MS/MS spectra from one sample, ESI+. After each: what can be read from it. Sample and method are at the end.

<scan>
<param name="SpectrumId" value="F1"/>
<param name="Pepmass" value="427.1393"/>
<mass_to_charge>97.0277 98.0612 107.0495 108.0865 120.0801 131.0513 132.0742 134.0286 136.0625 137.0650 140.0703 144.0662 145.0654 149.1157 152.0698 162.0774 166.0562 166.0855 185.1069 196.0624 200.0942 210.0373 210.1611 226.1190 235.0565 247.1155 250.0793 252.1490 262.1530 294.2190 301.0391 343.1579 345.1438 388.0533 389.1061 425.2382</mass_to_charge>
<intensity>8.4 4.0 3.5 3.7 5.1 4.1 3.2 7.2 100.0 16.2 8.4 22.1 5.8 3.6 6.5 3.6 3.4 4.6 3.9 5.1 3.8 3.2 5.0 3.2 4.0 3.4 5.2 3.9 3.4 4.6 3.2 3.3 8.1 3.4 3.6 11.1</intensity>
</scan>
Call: Ion C16H23N6O6S+, likely [M+H]+ of C16H22N6O6S; structure open. A better scan would help confirm this. (p = 0.71). Retention time: 2.6 min.
Peak assignments: 250.0793 C6H12N5O6+ | 235.0565 C8H7N6O3+ | 166.0855 C9H12NO2+ | 152.0698 C8H10NO2+ | 145.0654 C10H9O+ | 144.0662 C6H10NO3+ | 140.0703 C7H10NO2+ | 136.0625 C5H6N5+ | 120.0801 C8H10N+ | 97.0277 C5H5O2+

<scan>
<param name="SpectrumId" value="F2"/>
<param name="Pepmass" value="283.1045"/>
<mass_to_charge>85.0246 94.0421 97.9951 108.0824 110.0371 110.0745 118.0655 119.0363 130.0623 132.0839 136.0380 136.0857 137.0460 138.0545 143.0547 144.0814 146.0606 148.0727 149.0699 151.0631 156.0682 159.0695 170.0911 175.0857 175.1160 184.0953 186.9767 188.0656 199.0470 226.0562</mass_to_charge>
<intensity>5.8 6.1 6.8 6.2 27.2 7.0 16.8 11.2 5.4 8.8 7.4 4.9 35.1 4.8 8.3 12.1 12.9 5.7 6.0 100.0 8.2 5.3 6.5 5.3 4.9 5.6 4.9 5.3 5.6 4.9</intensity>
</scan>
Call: Ion C11H15N4O5+, likely [M+H]+ of C11H14N4O5; structure open. A better scan would help confirm this. (p = 0.82). Retention time: 1.4 min.
Peak assignments: 188.0656 C6H10N3O4+ | 175.0857 C10H11N2O+ | 170.0911 C7H12N3O2+ | 151.0631 C8H9NO2+• | 149.0699 C8H9N2O+ | 146.0606 C9H8NO+ | 144.0814 C10H10N+ | 138.0545 C7H8NO2+ | 137.0460 C5H5N4O+ | 119.0363 C7H5NO+• | 118.0655 C8H8N+
Possible structures for C11H14N4O5 [M+H]+ (probability): 1-Methylinosine, Cn1cnc2c(ncn2C2OC(CO)C(O)C2O)c1=O 20% | something else 80%

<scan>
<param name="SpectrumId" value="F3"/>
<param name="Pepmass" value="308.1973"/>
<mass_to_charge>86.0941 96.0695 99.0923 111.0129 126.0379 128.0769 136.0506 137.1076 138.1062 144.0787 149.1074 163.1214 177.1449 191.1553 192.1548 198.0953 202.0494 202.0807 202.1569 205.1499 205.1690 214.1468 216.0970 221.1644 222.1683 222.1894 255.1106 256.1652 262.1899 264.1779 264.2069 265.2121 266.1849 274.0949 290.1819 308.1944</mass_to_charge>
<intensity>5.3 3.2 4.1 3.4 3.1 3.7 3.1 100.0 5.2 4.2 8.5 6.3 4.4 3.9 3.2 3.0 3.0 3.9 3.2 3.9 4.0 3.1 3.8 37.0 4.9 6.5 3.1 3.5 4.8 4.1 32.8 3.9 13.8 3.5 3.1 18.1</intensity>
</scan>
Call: Ion C16H26N3O3+, likely [M+H]+ of C16H25N3O3; structure open. A better scan would help confirm this. (p = 0.85). Retention time: 2.5 min.
Peak assignments: 308.1944 C16H26N3O3+ precursor | 266.1849 C14H24N3O2+ | 264.2069 C15H26N3O+ | 262.1899 C15H24N3O+ | 221.1644 C13H21N2O+ | 149.1074 C9H13N2+ | 137.1076 C8H13N2+ | 99.0923 C5H11N2+

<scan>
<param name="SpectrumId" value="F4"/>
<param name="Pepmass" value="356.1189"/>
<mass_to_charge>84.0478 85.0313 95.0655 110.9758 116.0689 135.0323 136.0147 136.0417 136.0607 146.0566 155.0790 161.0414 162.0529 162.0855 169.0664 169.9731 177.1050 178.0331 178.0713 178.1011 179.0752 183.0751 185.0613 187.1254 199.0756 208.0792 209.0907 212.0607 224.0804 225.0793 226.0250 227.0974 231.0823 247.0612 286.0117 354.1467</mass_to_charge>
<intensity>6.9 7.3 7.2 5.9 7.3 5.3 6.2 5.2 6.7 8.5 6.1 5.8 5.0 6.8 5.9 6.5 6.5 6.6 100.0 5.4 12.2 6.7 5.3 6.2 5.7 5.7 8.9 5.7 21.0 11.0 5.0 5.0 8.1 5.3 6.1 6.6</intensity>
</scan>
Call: Ion C13H18N5O7+, likely [M+H]+ of C13H17N5O7; structure open. (p = 0.74). Retention time: 2.5 min.
Peak assignments: 146.0566 C4H8N3O3+
Possible structures for C13H17N5O7 [M+H]+ (probability): CC(Nc1nc(O)c2ncn(C3OC(CO)C(O)C3O)c2n1)C(=O)O 43% | COC(=O)CONc1ncnc2c1ncn2C1OC(CO)C(O)C1O 6% | something else 51%

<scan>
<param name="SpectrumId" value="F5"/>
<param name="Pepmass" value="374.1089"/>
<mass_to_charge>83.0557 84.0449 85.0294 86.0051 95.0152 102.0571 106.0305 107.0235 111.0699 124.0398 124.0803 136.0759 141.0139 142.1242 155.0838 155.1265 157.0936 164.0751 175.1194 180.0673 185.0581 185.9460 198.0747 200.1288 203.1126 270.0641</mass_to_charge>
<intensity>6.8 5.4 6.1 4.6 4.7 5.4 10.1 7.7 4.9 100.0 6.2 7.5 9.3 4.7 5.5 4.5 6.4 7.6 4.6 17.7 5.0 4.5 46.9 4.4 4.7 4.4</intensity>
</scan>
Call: Ion C15H20NO10+, likely [M+H]+ of C15H19NO10; structure open. A better scan would help confirm this. (p = 0.71). Retention time: 1.0 min.
Peak assignments: 198.0747 C9H12NO4+ | 136.0759 C8H10NO+ | 124.0398 C6H6NO2+ | 84.0449 C4H6NO+

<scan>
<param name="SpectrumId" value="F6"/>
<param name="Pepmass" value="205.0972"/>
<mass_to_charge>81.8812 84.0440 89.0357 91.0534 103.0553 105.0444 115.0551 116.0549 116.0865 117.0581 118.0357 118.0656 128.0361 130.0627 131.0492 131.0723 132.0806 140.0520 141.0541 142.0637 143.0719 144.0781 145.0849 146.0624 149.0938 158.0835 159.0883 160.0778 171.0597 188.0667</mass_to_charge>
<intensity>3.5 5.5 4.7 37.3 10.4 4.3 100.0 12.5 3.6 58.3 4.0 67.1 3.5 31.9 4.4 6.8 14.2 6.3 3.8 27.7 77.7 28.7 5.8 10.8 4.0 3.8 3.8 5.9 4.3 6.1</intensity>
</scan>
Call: Ion C11H13N2O2+, likely [M+H]+ of C11H12N2O2; structure open. Class: Indoles and derivatives. A better scan would help confirm this. (p = 0.80). Retention time: 2.4 min.
Peak assignments: 143.0719 C10H9N+• | 132.0806 C9H10N+ | 131.0492 C9H7O+ | 118.0656 C8H8N+ | 117.0581 C8H7N+• | 105.0444 C6H5N2+ | 91.0534 C7H7+ | 84.0440 C4H6NO+
Possible structures for C11H12N2O2 [M+H]+ (probability): Tryptophan, NC(Cc1c[nH]c2ccccc12)C(=O)O 13% | something else 87%

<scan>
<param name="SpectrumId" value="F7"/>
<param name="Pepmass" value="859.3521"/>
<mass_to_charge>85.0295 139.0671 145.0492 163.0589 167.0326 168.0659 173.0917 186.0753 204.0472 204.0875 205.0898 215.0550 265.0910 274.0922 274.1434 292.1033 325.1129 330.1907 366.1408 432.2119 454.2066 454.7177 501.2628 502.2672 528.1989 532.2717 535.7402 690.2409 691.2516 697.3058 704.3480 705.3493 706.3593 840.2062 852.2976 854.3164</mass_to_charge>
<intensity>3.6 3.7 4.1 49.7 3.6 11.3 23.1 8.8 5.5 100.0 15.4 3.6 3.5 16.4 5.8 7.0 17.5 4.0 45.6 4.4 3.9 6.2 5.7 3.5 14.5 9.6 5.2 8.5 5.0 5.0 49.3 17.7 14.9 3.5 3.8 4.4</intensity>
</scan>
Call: Low-mass fragments fit 173.0917 C7H13N2O3+, 168.0659 C8H10NO3+. Retention time: 2.5 min.

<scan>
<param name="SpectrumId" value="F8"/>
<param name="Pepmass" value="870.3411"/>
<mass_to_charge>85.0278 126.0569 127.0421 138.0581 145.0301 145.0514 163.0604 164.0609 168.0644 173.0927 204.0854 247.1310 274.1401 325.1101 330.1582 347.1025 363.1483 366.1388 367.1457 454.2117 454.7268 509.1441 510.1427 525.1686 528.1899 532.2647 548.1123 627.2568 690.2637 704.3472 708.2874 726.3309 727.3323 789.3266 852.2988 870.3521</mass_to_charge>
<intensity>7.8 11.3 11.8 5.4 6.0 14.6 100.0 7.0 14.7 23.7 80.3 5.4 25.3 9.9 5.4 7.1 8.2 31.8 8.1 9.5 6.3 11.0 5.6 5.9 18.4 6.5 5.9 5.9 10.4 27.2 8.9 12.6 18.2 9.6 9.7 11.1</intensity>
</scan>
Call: Low-mass fragments fit 85.0278 C4H5O2+. Retention time: 2.5 min.

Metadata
Sample origin: Mus musculus
Mass spectrometer: maXis
Preparation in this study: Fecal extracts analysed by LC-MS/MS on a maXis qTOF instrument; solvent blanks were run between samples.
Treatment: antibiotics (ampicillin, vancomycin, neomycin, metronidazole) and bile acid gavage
Method: maXis qTOF, LC-MS/MS
Material: feces
Title: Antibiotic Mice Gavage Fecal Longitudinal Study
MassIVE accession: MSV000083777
